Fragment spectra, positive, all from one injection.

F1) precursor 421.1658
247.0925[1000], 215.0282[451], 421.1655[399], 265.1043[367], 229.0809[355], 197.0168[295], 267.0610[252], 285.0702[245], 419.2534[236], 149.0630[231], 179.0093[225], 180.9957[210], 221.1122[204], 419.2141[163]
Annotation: No confident match or formula. Retention 254 s.

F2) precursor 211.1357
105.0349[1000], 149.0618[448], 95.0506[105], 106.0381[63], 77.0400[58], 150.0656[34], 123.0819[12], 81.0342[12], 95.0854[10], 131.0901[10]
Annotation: Ion C12H19O3+, likely [M+H]+ of C12H18O3; structure open. A better scan would help confirm this. Retention 298 s.
Peak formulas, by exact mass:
  m/z 149.0618 C9H9O2+ loss of C3H10O
  m/z 105.0349 C7H5O+ loss of C5H14O2
  m/z 95.0506 C6H7O+ loss of C6H12O2
  m/z 77.0400 C6H5+ loss of C6H14O3

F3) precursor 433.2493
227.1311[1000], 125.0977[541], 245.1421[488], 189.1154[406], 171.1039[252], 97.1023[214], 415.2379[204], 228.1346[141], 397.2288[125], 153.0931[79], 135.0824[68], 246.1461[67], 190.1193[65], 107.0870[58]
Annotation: Best ion formula, uncertain: C21H37O9+. Retention 294 s.
Peak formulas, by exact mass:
  m/z 415.2379 C21H35O8+ loss of H2O
  m/z 245.1421 C12H21O5+ loss of C9H16O4
  m/z 227.1311 C12H19O4+
  m/z 171.1039 C9H15O3+
  m/z 153.0931 C9H13O2+
  m/z 135.0824 C9H11O+
  m/z 125.0977 C8H13O+
  m/z 107.0870 C8H11+
  m/z 97.1023 C7H13+

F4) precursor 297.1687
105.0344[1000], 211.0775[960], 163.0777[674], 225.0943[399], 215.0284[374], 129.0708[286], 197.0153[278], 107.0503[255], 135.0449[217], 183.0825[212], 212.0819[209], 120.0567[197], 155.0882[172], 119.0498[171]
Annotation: Best ion formula, uncertain: C16H25O5+. This ion alone may not settle the call. Retention 307 s.
Peak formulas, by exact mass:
  m/z 183.0825 C13H11O+ loss of C3H14O4
  m/z 163.0777 C10H11O2+ loss of C6H14O3
  m/z 135.0449 C8H7O2+ loss of C8H18O3
  m/z 129.0708 C10H9+ loss of C6H16O5
  m/z 119.0498 C8H7O+ loss of C8H18O4
  m/z 107.0503 C7H7O+ loss of C9H18O4
  m/z 105.0344 C7H5O+ loss of C9H20O4

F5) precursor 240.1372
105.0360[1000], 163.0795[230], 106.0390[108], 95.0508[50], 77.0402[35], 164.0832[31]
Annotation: Candidate ion formulas, none certain: C8H22N3O3S+ 0.31. Retention 267 s.

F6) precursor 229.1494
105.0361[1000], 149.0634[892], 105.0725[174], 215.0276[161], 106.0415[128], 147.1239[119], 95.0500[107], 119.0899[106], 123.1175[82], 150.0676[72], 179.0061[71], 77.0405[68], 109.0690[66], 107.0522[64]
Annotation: Unassigned. Retention 258 s.

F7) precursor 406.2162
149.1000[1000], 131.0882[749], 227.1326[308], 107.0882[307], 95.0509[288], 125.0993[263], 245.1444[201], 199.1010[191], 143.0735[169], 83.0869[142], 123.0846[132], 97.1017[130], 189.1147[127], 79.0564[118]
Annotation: Small ions: 97.1017 C7H13+, 83.0869 C6H11+, 79.0564 C6H7+. Retention 265 s.

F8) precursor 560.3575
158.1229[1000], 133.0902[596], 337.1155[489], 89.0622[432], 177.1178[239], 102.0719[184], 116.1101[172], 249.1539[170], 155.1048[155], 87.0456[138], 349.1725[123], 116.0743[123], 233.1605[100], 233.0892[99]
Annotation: Small ions: 87.0456 C4H7O2+. Retention 243 s.

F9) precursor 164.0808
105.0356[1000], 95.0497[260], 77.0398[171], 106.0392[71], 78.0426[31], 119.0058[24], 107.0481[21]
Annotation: Best ion formula, uncertain: C10H11O2+. The selected precursor is its M+1 isotope peak. Retention 304 s.

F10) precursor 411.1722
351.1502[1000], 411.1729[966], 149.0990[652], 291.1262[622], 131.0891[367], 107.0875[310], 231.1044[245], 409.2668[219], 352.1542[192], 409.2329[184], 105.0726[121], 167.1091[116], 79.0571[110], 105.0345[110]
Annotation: Neutral losses: C2H4O2 to 351.1502. Small ions: 107.0875 C8H11+. Retention 264 s.

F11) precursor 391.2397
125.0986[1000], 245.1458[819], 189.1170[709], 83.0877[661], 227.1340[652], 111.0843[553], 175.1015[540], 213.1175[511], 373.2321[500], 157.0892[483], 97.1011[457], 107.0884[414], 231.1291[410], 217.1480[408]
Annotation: Neutral losses: H2O to 373.2321. Small ions: 97.1011 C7H13+, 83.0877 C6H11+. Retention 267 s.

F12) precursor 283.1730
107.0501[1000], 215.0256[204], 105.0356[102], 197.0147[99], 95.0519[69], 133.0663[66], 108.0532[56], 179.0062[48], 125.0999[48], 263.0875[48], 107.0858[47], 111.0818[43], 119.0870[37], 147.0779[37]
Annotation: Best ion formula, uncertain: C19H23O2+. A better scan would help confirm this. Retention 295 s.
Peak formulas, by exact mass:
  m/z 133.0663 C9H9O+ loss of C10H14O
  m/z 111.0818 C7H11O+ loss of C12H12O
  m/z 107.0858 C8H11+ loss of C11H12O2
  m/z 107.0501 C7H7O+ loss of C12H16O
  m/z 105.0356 C7H5O+ loss of C12H18O

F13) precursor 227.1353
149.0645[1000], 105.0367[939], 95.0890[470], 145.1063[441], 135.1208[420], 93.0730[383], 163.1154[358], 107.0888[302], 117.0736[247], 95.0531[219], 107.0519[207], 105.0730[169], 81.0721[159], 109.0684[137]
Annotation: Not annotated. Retention 248 s.

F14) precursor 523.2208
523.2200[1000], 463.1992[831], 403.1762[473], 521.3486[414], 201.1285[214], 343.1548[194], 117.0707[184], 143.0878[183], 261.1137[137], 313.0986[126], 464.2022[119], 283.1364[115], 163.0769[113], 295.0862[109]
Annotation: Best ion formula, uncertain: C24H36NaO11+. A better scan would help confirm this. Retention 303 s.
Peak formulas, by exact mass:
  m/z 523.2200 C24H36NaO11+ (precursor)
  m/z 343.1548 C18H24NaO5+ loss of C6H12O6
  m/z 201.1285 C14H17O+
  m/z 163.0769 C10H11O2+
  m/z 143.0878 C11H11+
  m/z 117.0707 C9H9+

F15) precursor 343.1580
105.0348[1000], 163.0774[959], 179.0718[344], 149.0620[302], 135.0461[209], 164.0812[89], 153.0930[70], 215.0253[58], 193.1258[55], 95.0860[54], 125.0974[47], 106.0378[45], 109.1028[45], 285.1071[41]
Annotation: [M+H]+ of C20H22O5; a weak lead is Di(propylene glycol) dibenzoate, CC(COCC(C)OC(=O)c1ccccc1)OC(=O)c1ccccc1 or something close to it. A better scan would help confirm this. Retention 299 s.
Candidates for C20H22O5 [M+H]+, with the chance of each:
  Di(propylene glycol) dibenzoate, CC(COCC(C)OC(=O)c1ccccc1)OC(=O)c1ccccc1: 40%
  3-(2-benzoyloxypropoxy)propyl benzoate, CC(COCCCOC(=O)c1ccccc1)OC(=O)c1ccccc1: 3%
  2-(2-benzoyloxypropoxy)propyl benzoate, CC(COC(=O)c1ccccc1)OCC(C)OC(=O)c1ccccc1: 3%
  other: 54%
Peak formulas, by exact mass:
  m/z 179.0718 C10H11O3+ loss of C10H12O2
  m/z 163.0774 C10H11O2+ loss of C10H12O3
  m/z 153.0930 C9H13O2+ loss of C11H10O3
  m/z 149.0620 C9H9O2+ loss of C11H14O3
  m/z 135.0461 C8H7O2+
  m/z 125.0974 C8H13O+
  m/z 109.1028 C8H13+
  m/z 105.0348 C7H5O+
  m/z 95.0860 C7H11+

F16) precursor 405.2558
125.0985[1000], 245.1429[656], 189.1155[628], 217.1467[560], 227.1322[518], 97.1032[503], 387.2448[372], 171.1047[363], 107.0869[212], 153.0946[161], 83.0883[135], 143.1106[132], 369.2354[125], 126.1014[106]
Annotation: Neutral losses: H2O to 387.2448, 2 H2O to 369.2354. Small ions: 107.0869 C8H11+, 97.1032 C7H13+. Retention 282 s.

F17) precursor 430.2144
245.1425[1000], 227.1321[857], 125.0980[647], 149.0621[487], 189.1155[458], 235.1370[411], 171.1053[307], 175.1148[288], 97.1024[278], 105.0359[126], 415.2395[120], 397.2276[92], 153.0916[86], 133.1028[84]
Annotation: Neutral losses: C8H13NO5 to 227.1321. Small ions: 97.1024 C7H13+. Retention 288 s.

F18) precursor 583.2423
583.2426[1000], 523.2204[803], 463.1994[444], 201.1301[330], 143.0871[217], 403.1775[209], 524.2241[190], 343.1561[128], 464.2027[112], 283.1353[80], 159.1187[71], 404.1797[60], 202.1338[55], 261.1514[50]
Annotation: Best ion formula, uncertain: C28H39O13+. A better scan would help confirm this. Retention 304 s.
Peak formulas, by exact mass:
  m/z 583.2426 C28H39O13+ (precursor)
  m/z 523.2204 C26H35O11+ loss of C2H4O2
  m/z 463.1994 C24H31O9+ loss of C4H8O4
  m/z 403.1775 C22H27O7+ loss of C6H12O6
  m/z 343.1561 C20H23O5+
  m/z 283.1353 C18H19O3+
  m/z 261.1514 C16H21O3+
  m/z 201.1301 C14H17O+
  m/z 159.1187 C12H15+
  m/z 143.0871 C11H11+

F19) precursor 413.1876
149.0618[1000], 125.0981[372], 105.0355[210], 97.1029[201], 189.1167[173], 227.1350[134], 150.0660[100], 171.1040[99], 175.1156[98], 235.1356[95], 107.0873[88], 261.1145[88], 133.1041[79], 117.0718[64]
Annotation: Small ions: 125.0981 C8H13O+, 107.0873 C8H11+, 97.1029 C7H13+. Retention 288 s.

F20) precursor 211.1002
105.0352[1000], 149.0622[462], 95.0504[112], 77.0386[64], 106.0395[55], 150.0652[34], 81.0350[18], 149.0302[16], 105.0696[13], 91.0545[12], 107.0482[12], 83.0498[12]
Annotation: Candidate ion formulas, none certain: C8H19O4S+ 0.30. Retention 296 s.

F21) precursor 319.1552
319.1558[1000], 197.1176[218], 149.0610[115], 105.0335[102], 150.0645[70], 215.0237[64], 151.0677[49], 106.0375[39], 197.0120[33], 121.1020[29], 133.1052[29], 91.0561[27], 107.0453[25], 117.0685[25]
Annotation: Ion C16H24NaO5+, likely [M+Na]+ of C16H24O5; structure open. Class: Benzene and substituted derivatives. A better scan would help confirm this. Retention 307 s.
Candidates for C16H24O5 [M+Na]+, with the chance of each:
  2-[2-(2-propoxyethoxy)ethoxy]ethyl benzoate, CCCOCCOCCOCCOC(=O)c1ccccc1 (in silico): 11%
  2-[2-(2-propan-2-yloxyethoxy)ethoxy]ethyl benzoate, CC(C)OCCOCCOCCOC(=O)c1ccccc1: 10%
  other: 79%
Peak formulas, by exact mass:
  m/z 319.1558 C16H24NaO5+ (precursor)
  m/z 149.0610 C9H9O2+ loss of C7H15NaO3
  m/z 121.1020 C9H13+ loss of C7H11NaO5
  m/z 107.0453 C5H8NaO+
  m/z 105.0335 C7H5O+
  m/z 91.0561 C7H7+

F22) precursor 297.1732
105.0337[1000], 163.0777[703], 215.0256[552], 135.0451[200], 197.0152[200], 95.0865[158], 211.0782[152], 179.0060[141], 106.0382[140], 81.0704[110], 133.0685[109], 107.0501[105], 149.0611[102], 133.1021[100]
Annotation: Best ion formula, uncertain: C16H25O5+. This ion alone may not settle the call. Retention 306 s.
Peak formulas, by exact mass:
  m/z 163.0777 C10H11O2+ loss of C6H14O3
  m/z 149.0611 C9H9O2+ loss of C7H16O3
  m/z 135.0451 C8H7O2+ loss of C8H18O3
  m/z 133.1021 C10H13+ loss of C6H12O5
  m/z 107.0501 C7H7O+ loss of C9H18O4
  m/z 105.0337 C7H5O+ loss of C9H20O4
  m/z 95.0865 C7H11+
  m/z 81.0704 C6H9+

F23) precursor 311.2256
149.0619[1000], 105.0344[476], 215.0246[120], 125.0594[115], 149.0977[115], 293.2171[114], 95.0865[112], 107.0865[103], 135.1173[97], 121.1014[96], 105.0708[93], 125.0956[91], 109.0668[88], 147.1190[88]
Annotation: Ion formula C18H31O4+; adduct and structure open. A better scan would help confirm this. Retention 296 s.
Peak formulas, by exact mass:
  m/z 149.0977 C10H13O+ loss of C8H18O3
  m/z 149.0619 C9H9O2+ loss of C9H22O2
  m/z 147.1190 C11H15+ loss of C7H16O4
  m/z 135.1173 C10H15+ loss of C8H16O4
  m/z 125.0956 C8H13O+ loss of C10H18O3
  m/z 125.0594 C7H9O2+ loss of C11H22O2
  m/z 121.1014 C9H13+ loss of C9H18O4
  m/z 109.0668 C7H9O+
  m/z 107.0865 C8H11+
  m/z 105.0708 C8H9+
  m/z 105.0344 C7H5O+
  m/z 95.0865 C7H11+

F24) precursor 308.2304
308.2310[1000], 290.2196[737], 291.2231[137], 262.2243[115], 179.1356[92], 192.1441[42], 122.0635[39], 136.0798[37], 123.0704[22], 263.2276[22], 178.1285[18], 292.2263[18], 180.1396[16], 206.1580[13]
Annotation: Neutral losses: H2O to 290.2196, CH2O2 to 262.2243. Retention 254 s.

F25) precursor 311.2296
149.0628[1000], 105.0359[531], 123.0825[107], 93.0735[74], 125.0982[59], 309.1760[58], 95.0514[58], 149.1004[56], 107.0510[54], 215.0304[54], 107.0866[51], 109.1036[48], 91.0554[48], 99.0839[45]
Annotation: Small ions: 107.0866 C8H11+, 95.0514 C6H7O+. Retention 265 s.

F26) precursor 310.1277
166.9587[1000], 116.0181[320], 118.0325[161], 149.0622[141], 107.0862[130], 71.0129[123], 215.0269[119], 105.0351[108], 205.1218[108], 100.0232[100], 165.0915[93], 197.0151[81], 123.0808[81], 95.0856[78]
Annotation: Small ions: 71.0129 C3H3O2+. Retention 303 s.

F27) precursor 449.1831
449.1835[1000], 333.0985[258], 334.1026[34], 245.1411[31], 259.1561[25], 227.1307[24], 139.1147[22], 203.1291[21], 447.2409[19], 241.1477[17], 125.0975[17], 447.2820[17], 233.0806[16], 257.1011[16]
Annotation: Best ion formula, uncertain: C21H30NaO9+. A better scan would help confirm this. Retention 304 s.
Peak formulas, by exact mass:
  m/z 449.1835 C21H30NaO9+ (precursor)
  m/z 333.0985 C15H18NaO7+ loss of C6H12O2
  m/z 259.1561 C13H23O5+ loss of C8H7NaO4
  m/z 245.1411 C12H21O5+
  m/z 227.1307 C12H19O4+
  m/z 203.1291 C10H19O4+
  m/z 125.0975 C8H13O+

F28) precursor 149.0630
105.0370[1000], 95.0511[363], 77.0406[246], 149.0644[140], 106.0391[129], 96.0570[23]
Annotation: Candidate ion formulas, none certain: C6H13O2S+ 0.54. Under C6H13O2S+: assigned ions: 105.0370 C4H9OS+, 95.0511 C6H7O+. Retention 274 s.

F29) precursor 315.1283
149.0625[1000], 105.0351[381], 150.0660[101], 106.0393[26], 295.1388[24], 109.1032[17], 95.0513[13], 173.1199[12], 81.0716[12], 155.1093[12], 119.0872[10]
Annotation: Candidate ion formulas, none certain: C16H19N4OS+ 0.39. Retention 284 s.

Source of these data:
Organism or sample type: Homo sapiens
Mass spectrometer: maXis
Preparation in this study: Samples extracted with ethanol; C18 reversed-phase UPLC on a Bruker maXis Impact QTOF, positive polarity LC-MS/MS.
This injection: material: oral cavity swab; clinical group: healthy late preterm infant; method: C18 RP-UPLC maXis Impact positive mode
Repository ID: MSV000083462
